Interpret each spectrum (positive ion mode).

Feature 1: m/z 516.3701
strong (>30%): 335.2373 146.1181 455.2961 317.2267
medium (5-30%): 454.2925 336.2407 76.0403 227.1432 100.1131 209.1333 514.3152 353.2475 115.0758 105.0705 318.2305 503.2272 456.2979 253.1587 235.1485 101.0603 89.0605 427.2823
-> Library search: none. No confident formula. By mass alone: 105.0705 C8H9+, 100.1131 C6H14N+, 89.0605 C4H9O2+, 76.0403 C2H6NO2+. Retention 728 s.

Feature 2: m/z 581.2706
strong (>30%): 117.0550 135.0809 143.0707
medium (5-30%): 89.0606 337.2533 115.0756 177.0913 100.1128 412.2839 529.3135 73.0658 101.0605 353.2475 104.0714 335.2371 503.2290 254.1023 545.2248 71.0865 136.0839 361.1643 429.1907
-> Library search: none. No confident formula. By mass alone: 117.0550 C5H9O3+, 104.0714 C4H10NO2+, 101.0605 C5H9O2+, 100.1128 C6H14N+, 89.0606 C4H9O2+, 73.0658 C4H9O+, 71.0865 C5H11+. Often a marker: 89.0606 (polyethylene glycol unit); isomers are possible. Retention 723 s.

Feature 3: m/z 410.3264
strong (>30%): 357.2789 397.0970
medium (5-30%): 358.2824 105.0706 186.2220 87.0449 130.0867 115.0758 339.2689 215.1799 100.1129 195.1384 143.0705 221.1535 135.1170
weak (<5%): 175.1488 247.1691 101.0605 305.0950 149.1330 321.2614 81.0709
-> [M+NH4]+ of C24H40O4; probably Deoxycholic acid, CC(CCC(=O)O)C1CCC2C3CCC4CC(O)CCC4(C)C3CC(O)C12C or a near isomer. Likely class: Steroids and steroid derivatives. Confidence 0.78. Retention 716 s.
Peak formulas, by exact mass: 357.2789 C24H37O2+ (2 H2O + NH3 lost) | 339.2689 C24H35O+ (H9NO3 lost) | 221.1535 C14H21O2+ | 215.1799 C16H23+ | 195.1384 C12H19O2+ | 186.2220 C12H28N+ | 175.1488 C13H19+ | 149.1330 C11H17+ | 135.1170 C10H15+ | 115.0758 C6H11O2+ | 105.0706 C8H9+ | 101.0605 C5H9O2+ | 87.0449 C4H7O2+ | 81.0709 C6H9+
Candidates for C24H40O4 [M+NH4]+, with the chance of each: Deoxycholic acid, CC(CCC(=O)O)C1CCC2C3CCC4CC(O)CCC4(C)C3CC(O)C12C 0.38 | Hyodeoxycholic acid, CC(CCC(=O)O)C1CCC2C3CC(O)C4CC(O)CCC4(C)C3CCC12C 0.08 | ChenoDeoxyCholic acid, CC(CCC(=O)O)C1CCC2C3C(O)CC4CC(O)CCC4(C)C3CCC12C 0.08 | CC(CCC(=O)O)C1CCC2C3CCC4CC(O)CCC4(C)C3C(O)CC12C 0.04 | 11beta,12beta-Dihydroxy-5beta-cholan-24-oic Acid, CC(CCC(=O)O)C1CCC2C3CCC4CCCCC4(C)C3C(O)C(O)C12C 0.04 | none of these 0.38

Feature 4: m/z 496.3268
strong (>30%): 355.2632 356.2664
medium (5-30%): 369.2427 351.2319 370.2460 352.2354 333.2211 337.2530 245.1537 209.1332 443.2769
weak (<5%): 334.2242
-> Ion C27H46NO7+, likely [M+NH4]+ of C27H42O7; structure open. Confidence 0.82. Retention 721 s.
Peak formulas, by exact mass: 369.2427 C24H33O3+ | 355.2632 C24H35O2+ | 352.2354 C16H34NO7+ | 351.2319 C24H31O2+ | 337.2530 C24H33O+ | 334.2242 C16H32NO6+ | 333.2211 C24H29O+ | 245.1537 C16H21O2+ | 209.1332 C16H17+
Candidates for C27H42O7 [M+NH4]+, with the chance of each: CC(=O)C(=O)OC1CCC2(C)C(C1)CC(O)C1C2CC(O)C2(C)C(C(C)CCC(=O)O)CCC12 0.16 | none of these 0.84

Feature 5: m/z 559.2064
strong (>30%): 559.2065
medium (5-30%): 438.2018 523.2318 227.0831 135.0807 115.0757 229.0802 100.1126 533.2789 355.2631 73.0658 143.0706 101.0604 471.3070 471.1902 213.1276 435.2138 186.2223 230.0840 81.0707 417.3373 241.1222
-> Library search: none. No confident formula. Losses from the precursor: HCl to 523.2318. By mass alone: 101.0604 C5H9O2+, 100.1126 C6H14N+, 81.0707 C6H9+, 73.0658 C4H9O+. Retention 723 s.

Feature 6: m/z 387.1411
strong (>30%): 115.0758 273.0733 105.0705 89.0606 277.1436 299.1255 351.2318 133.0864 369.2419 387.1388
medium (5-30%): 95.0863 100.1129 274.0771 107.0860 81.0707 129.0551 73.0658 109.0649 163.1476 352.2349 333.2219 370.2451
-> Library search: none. No confident formula. By mass alone: 107.0860 C8H11+, 105.0705 C8H9+, 100.1129 C6H14N+, 95.0863 C7H11+, 89.0606 C4H9O2+, 81.0707 C6H9+, 73.0658 C4H9O+. Often a marker: 89.0606 (polyethylene glycol unit); isomers are possible. Retention 715 s.

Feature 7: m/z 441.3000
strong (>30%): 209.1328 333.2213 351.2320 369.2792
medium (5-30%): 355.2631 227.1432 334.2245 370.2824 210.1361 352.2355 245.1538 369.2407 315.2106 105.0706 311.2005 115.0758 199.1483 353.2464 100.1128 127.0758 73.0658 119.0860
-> Ion formula probably C28H41O4+. Confidence 0.52. Retention 719 s.
Peak formulas, by exact mass: 369.2792 C25H37O2+ (C3H4O2 lost) | 355.2631 C24H35O2+ (C4H6O2 lost) | 351.2320 C24H31O2+ (C4H10O2 lost) | 311.2005 C21H27O2+ | 245.1538 C16H21O2+ | 227.1432 C16H19O+ | 209.1328 C16H17+ | 199.1483 C15H19+ | 127.0758 C7H11O2+ | 119.0860 C9H11+ | 115.0758 C6H11O2+ | 105.0706 C8H9+ | 73.0658 C4H9O+

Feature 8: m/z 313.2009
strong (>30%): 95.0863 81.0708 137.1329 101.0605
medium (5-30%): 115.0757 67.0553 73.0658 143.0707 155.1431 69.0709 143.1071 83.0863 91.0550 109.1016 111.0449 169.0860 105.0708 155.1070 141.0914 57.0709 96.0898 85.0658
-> Ion C17H29O5+, likely [M+H]+ of C17H28O5; structure open. Confidence 0.72. Retention 720 s.
Peak formulas, by exact mass: 169.0860 C9H13O3+ | 155.1431 C10H19O+ | 155.1070 C9H15O2+ | 143.1071 C8H15O2+ | 141.0914 C8H13O2+ | 137.1329 C10H17+ | 115.0757 C6H11O2+ | 111.0449 C6H7O2+ | 109.1016 C8H13+ | 105.0708 C8H9+ | 101.0605 C5H9O2+ | 95.0863 C7H11+ | 91.0550 C7H7+ | 85.0658 C5H9O+ | 83.0863 C6H11+ | 81.0708 C6H9+ | 73.0658 C4H9O+ | 69.0709 C5H9+ | 67.0553 C5H7+ | 57.0709 C4H9+

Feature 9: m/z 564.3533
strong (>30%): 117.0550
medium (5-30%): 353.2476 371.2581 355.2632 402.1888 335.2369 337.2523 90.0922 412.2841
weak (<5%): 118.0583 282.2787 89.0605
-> Composition C31H50NO8+; not identified further. A better scan would help confirm this. Confidence 0.91. Retention 721 s.
Peak formulas, by exact mass: 371.2581 C24H35O3+ | 355.2632 C24H35O2+ | 353.2476 C24H33O2+ | 337.2523 C24H33O+ | 282.2787 C18H36NO+ | 117.0550 C5H9O3+ | 90.0922 C4H12NO+

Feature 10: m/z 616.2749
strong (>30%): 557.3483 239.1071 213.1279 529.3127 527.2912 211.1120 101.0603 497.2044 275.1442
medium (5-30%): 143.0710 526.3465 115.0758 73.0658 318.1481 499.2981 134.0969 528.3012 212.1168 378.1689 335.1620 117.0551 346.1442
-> Ion C32H42NO11+, likely [M+H]+ of C32H41NO11; structure open. A better scan would help confirm this. Confidence 0.78. Retention 725 s.
Peak formulas, by exact mass: 528.3012 C30H42NO7+ (C2O4 lost) | 527.2912 C30H41NO7+• | 499.2981 C29H41NO6+• | 497.2044 C24H33O11+ | 378.1689 C20H26O7+• | 346.1442 C22H20NO3+ | 275.1442 C20H19O+ | 239.1071 C16H15O2+ | 213.1279 C15H17O+ | 211.1120 C15H15O+ | 134.0969 C9H12N+ | 117.0551 C5H9O3+ | 115.0758 C6H11O2+ | 101.0603 C5H9O2+ | 73.0658 C4H9O+

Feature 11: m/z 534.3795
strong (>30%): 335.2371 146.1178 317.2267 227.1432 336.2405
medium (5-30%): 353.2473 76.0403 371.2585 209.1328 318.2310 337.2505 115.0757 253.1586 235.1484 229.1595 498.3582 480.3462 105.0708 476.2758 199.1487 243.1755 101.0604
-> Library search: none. No confident formula. By mass alone: 105.0708 C8H9+, 101.0604 C5H9O2+, 76.0403 C2H6NO2+. Retention 726 s.

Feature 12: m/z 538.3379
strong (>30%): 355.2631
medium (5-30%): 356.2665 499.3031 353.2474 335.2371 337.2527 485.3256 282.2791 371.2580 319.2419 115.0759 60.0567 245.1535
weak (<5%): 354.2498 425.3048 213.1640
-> Ion formula probably C29H48NO8+. Confidence 0.61. Retention 722 s.
Peak formulas, by exact mass: 425.3048 C28H41O3+ | 371.2580 C24H35O3+ | 355.2631 C24H35O2+ | 282.2791 C18H36NO+ | 245.1535 C16H21O2+ | 213.1640 C16H21+ | 115.0759 C6H11O2+

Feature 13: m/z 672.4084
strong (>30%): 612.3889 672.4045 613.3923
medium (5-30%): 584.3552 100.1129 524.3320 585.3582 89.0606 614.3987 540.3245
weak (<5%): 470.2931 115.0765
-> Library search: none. No confident formula. Losses from the precursor: C2H4O2 to 612.3889. By mass alone: 100.1129 C6H14N+, 89.0606 C4H9O2+. Retention 729 s.

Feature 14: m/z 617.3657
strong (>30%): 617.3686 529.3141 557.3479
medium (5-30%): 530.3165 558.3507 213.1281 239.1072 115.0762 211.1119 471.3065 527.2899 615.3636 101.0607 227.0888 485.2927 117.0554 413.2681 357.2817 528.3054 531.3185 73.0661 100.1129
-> Ion formula probably C33H54NaO9+. Confidence 0.63. Retention 717 s.
Peak formulas, by exact mass: 557.3479 C31H50NaO7+ (C2H4O2 lost) | 529.3141 C29H46NaO7+ (C4H8O2 lost) | 528.3054 C29H45NaO7+• | 357.2817 C24H37O2+ | 239.1072 C16H15O2+ | 227.0888 C9H16NaO5+ | 213.1281 C15H17O+ | 211.1119 C15H15O+ | 117.0554 C5H9O3+ | 115.0762 C6H11O2+ | 101.0607 C5H9O2+ | 73.0661 C4H9O+

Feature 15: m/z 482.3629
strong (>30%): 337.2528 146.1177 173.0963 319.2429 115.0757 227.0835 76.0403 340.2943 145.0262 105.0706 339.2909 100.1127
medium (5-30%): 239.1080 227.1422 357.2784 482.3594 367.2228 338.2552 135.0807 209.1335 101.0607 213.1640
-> Ion formula probably C31H48NO3+. This ion alone may not settle the call. Confidence 0.52. Retention 714 s.
Peak formulas, by exact mass: 482.3594 C31H48NO3+ precursor | 357.2784 C24H37O2+ | 339.2909 C21H39O3+ | 337.2528 C24H33O+ | 319.2429 C24H31+ | 239.1080 C16H15O2+ | 213.1640 C16H21+ | 209.1335 C16H17+ | 173.0963 C12H13O+ | 146.1177 C7H16NO2+ | 135.0807 C9H11O+ | 115.0757 C6H11O2+ | 105.0706 C8H9+ | 101.0607 C5H9O2+ | 100.1127 C6H14N+ | 76.0403 C2H6NO2+

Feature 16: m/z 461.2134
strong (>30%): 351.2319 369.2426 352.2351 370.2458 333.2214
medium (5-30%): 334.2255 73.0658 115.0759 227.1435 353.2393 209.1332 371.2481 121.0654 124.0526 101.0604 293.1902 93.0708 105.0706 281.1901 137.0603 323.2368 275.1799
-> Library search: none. No confident formula. By mass alone: 105.0706 C8H9+, 101.0604 C5H9O2+, 93.0708 C7H9+, 73.0658 C4H9O+. Retention 725 s.

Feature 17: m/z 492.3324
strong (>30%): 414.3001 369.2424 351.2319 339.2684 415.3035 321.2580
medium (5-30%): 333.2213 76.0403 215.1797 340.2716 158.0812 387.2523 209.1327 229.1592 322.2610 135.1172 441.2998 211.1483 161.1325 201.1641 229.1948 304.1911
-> Ion C28H46NO6+, likely [M+H]+ of C28H45NO6; structure open. Retention 723 s.

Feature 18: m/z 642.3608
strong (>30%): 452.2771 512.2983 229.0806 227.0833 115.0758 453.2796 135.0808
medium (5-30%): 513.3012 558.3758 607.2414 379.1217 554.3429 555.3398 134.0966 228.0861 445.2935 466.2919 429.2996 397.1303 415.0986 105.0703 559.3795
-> Ion formula probably C34H53NNaO9+. Confidence 0.52. Retention 715 s.
Peak formulas, by exact mass: 558.3758 C31H53NNaO6+ (C3O3 lost) | 512.2983 C28H43NNaO6+ | 452.2771 C26H39NNaO4+ | 445.2935 C25H42NaO5+ | 135.0808 C9H11O+ | 134.0966 C9H12N+ | 115.0758 C6H11O2+ | 105.0703 C8H9+

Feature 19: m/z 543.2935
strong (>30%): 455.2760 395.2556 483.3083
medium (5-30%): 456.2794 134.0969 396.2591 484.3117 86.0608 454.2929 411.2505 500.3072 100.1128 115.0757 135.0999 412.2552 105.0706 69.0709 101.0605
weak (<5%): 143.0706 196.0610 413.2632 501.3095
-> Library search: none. No confident formula. Losses from the precursor: C5H8O4 to 411.2505. By mass alone: 134.0969 C9H12N+, 105.0706 C8H9+, 101.0605 C5H9O2+, 100.1128 C6H14N+, 86.0608 C4H8NO+, 69.0709 C5H9+. Retention 720 s.

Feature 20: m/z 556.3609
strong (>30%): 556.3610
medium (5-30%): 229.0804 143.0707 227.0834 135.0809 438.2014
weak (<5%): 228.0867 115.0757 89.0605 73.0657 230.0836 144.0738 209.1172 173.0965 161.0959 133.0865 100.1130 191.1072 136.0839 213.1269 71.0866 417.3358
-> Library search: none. Tentative formulas, best first: C26H55NO9P+, score 0.45. By mass alone: 100.1130 C6H14N+, 89.0605 C4H9O2+, 73.0657 C4H9O+, 71.0866 C5H11+. Often a marker: 89.0605 (polyethylene glycol unit); isomers are possible. Retention 727 s.

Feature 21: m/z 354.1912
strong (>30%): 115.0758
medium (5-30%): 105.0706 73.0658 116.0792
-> Ion C18H28NO6+, likely [M+NH4]+ of C18H24O6; structure open. Confidence 0.84. Retention 717 s.
Peak formulas, by exact mass: 115.0758 C6H11O2+ | 105.0706 C8H9+ | 73.0658 C4H9O+

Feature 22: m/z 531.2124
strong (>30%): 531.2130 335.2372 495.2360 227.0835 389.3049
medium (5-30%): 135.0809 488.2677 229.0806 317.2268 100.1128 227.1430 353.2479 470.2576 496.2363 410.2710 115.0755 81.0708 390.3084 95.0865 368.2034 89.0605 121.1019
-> Ion C27H37ClNaO7+, likely [M+Na]+ of C27H37ClO7; structure open. This ion alone may not settle the call. Confidence 0.83. Retention 726 s.
Peak formulas, by exact mass: 531.2130 C27H37ClNaO7+ precursor | 495.2360 C27H36NaO7+ (HCl lost) | 135.0809 C9H11O+ | 121.1019 C9H13+ | 115.0755 C6H11O2+ | 95.0865 C7H11+ | 81.0708 C6H9+

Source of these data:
Species: Fusarium fujikuroi
Acquired on: Q Exactive
Treatment: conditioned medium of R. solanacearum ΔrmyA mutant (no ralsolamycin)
Material: culture extract
Medium: high-nitrogen ICI medium (60 mM NH4NO3)
Study: Fusarium
